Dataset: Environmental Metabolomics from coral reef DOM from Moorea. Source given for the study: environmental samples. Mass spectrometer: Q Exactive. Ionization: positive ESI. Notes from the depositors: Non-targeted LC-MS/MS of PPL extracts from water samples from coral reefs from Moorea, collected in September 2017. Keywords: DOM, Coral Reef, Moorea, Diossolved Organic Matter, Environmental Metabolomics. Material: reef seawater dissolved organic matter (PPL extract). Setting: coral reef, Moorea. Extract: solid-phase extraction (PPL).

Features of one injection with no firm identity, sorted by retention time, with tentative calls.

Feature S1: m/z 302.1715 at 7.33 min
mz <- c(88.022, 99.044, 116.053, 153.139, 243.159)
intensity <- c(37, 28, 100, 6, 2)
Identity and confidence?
By mass alone: 153.139 C9H17N2+, 99.044 C5H7O2+. Ranked ion formulas (unconfirmed): C14H28N3S2+ (74% of fragment height). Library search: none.

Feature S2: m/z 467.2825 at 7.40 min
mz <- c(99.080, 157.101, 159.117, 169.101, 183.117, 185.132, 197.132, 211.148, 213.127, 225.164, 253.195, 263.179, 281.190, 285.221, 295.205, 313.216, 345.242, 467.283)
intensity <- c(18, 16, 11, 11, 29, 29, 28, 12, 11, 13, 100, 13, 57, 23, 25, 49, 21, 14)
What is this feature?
By mass alone: 169.101 C13H13+, 159.117 C12H15+, 157.101 C12H13+, 99.080 C6H11O+. No formula scored well. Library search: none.

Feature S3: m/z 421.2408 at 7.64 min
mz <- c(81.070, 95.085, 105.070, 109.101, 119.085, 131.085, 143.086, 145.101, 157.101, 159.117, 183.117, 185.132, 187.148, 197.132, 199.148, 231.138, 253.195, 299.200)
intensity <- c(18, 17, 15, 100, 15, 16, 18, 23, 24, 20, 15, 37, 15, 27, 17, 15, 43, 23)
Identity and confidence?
By mass alone: 159.117 C12H15+, 157.101 C12H13+, 145.101 C11H13+, 143.086 C11H11+, 131.085 C10H11+, 119.085 C9H11+, 109.101 C8H13+, 105.070 C8H9+, 95.085 C7H11+, 81.070 C6H9+. Ranked ion formulas (unconfirmed): C24H37O4S+ (100% of fragment height). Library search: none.

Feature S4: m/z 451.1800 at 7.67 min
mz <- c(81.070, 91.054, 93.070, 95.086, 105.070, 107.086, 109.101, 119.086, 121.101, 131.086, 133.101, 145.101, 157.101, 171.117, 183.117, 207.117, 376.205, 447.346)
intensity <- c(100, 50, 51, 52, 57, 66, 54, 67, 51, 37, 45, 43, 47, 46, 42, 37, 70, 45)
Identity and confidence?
By mass alone: 171.117 C13H15+, 157.101 C12H13+, 145.101 C11H13+, 133.101 C10H13+, 131.086 C10H11+, 121.101 C9H13+, 119.086 C9H11+, 109.101 C8H13+, 107.086 C8H11+, 105.070 C8H9+, 95.086 C7H11+, 93.070 C7H9+, 91.054 C7H7+, 81.070 C6H9+. Commonly read as 91.054 (benzyl or tropylium), though other structures fit. No formula scored well. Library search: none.

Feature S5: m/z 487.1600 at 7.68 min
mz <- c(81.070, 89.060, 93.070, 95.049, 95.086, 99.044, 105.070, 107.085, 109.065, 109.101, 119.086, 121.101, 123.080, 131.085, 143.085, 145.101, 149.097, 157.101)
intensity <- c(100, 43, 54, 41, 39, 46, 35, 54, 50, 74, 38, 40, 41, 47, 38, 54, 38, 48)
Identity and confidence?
By mass alone: 157.101 C12H13+, 149.097 C10H13O+, 145.101 C11H13+, 143.085 C11H11+, 131.085 C10H11+, 123.080 C8H11O+, 121.101 C9H13+, 119.086 C9H11+, 109.101 C8H13+, 109.065 C7H9O+, 107.085 C8H11+, 105.070 C8H9+, 99.044 C5H7O2+, 95.086 C7H11+, 95.049 C6H7O+, 93.070 C7H9+, 89.060 C4H9O2+, 81.070 C6H9+. Commonly read as 89.060 (polyethylene glycol unit), though other structures fit. No formula scored well. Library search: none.

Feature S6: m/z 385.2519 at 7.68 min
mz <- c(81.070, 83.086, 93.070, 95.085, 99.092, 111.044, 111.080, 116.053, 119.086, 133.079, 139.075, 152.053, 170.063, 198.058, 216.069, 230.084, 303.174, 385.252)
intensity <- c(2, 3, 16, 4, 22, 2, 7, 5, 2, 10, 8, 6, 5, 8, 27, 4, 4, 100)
ann <- c("C6H9+", "C6H11+", "C7H9+", "C7H11+", "C5H11N2+", "C6H7O2+", "C7H11O+", "C5H10NS+", "C9H11+", "C5H13N2S+", "C8H11O2+", "C8H10NS+", "C8H12NOS+", "C9H12NO2S+", "C9H14NO3S+", "C10H16NO3S+", "C14H27N2O3S+ loss of C6H10", "precursor")
What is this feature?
Ion formula probably C20H37N2O3S+. Confidence 0.63.

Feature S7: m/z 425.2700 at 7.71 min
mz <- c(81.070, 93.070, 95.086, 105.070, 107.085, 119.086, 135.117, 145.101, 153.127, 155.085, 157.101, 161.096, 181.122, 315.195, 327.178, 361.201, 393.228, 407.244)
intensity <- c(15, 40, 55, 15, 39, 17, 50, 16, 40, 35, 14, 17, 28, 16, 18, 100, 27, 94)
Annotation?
By mass alone: 157.101 C12H13+, 155.085 C12H11+, 153.127 C10H17O+, 145.101 C11H13+, 135.117 C10H15+, 119.086 C9H11+, 107.085 C8H11+, 105.070 C8H9+, 95.086 C7H11+, 93.070 C7H9+, 81.070 C6H9+. No formula scored well. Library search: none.

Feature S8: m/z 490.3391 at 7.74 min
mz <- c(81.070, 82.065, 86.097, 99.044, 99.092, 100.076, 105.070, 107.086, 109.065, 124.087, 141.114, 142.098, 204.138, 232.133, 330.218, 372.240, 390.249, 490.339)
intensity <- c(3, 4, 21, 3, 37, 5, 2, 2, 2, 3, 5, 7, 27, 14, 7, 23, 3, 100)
ann <- c("C6H9+", "C5H8N+", "C5H12N+", "C5H7O2+", "C5H11N2+", "C5H10NO+", "C8H9+", "C8H11+", "C7H9O+", "C6H10N3+", "C6H13N4+", "C6H12N3O+", "C13H18NO+", "C14H18NO2+", "C19H28N3O2+", "C20H30N5O2+", "C20H32N5O3+", "precursor")
What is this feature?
Ion C26H44N5O4+, likely [M+H]+ of C26H43N5O4; structure open. Confidence 0.82.
